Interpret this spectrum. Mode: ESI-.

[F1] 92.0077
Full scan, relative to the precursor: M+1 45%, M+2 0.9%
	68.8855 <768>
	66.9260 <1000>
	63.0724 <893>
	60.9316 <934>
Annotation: Reads as inorganic or metal-containing ion. Confidence 0.65. It comes off at 14.7 min. Energy setting: 53.

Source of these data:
Organism or sample type: Mus musculus
MS platform: Thermo Q Exactive Orbitrap
Sample metadata: dose: 3 µg per mouse; treatment: intracerebroventricular leptin; material: duodenum intestinal content; time: 4 h after injection; sample source: Intestinal content; treatment group: Leptin
Project: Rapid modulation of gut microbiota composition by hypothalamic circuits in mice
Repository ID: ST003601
